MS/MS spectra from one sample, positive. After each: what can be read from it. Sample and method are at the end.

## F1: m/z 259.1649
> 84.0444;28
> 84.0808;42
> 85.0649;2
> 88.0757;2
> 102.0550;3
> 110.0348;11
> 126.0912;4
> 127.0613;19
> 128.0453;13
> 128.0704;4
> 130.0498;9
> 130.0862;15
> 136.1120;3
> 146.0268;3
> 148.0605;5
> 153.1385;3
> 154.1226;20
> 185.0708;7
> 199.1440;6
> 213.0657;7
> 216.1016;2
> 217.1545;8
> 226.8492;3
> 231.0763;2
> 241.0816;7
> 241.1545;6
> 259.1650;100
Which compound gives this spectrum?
Likely formula C12H22N2O4 ([M+H]+, ion C12H23N2O4+). Class: Carboxylic acids and derivatives. Confidence 0.82. Collision energy 30.
Annotated peaks: 259.1650 C12H23N2O4+ (precursor); 241.1545 C12H21N2O3+ (H2O lost); 217.1545 C10H21N2O3+ (C2H2O lost); 199.1440 C10H19N2O2+ (C2H4O2 lost); 154.1226 C9H16NO+ (C3H7NO3 lost); 153.1385 C9H17N2+ (C3H6O4 lost); 148.0605 C5H10NO4+ (C7H13N lost); 136.1120 C9H14N+ (C3H9NO4 lost); 130.0862 C6H12NO2+ (C6H11NO2 lost); 130.0498 C5H8NO3+ (C7H15NO lost); 128.0704 C6H10NO2+ (C6H13NO2 lost); 126.0912 C7H12NO+ (C5H11NO3 lost); 102.0550 C4H8NO2+ (C8H15NO2 lost); 88.0757 C4H10NO+ (C8H13NO3 lost); 85.0649 C5H9O+ (C7H14N2O3 lost); 84.0808 C5H10N+ (C7H13NO4 lost); 84.0444 C4H6NO+ (C8H17NO3 lost)

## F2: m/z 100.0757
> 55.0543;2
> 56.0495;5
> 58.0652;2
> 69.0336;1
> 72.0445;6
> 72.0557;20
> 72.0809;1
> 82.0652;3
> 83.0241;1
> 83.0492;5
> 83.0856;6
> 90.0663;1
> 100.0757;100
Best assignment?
The ion is C5H10NO+. Possibly formed in the source. Collision energy 30.

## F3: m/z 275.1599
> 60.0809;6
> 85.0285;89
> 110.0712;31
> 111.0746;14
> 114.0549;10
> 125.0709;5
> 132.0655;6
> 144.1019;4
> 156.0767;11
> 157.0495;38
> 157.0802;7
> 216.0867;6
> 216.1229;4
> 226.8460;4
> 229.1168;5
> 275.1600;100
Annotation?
Likely formula C12H22N2O5 ([M+H]+, ion C12H23N2O5+). Confidence 0.84. Collision energy 30.
Candidates for C12H22N2O5 [M+H]+, with the chance of each: CC(=O)NCCC(=O)OC(CC(=O)[O-])C[N+](C)(C)C (in silico) 20%; none of these 80%
Annotated peaks: 275.1600 C12H23N2O5+ (precursor); 216.1229 C10H18NO4+ (C2H5NO lost); 216.0867 C9H14NO5+ (C3H9N lost); 157.0495 C7H9O4+ (C5H14N2O lost); 144.1019 C7H14NO2+ (C5H9NO3 lost); 132.0655 C5H10NO3+ (C7H13NO2 lost); 125.0709 C6H9N2O+ (C6H14O4 lost); 114.0549 C5H8NO2+ (C7H15NO3 lost); 85.0285 C4H5O2+ (C8H18N2O3 lost); 60.0809 C3H10N+
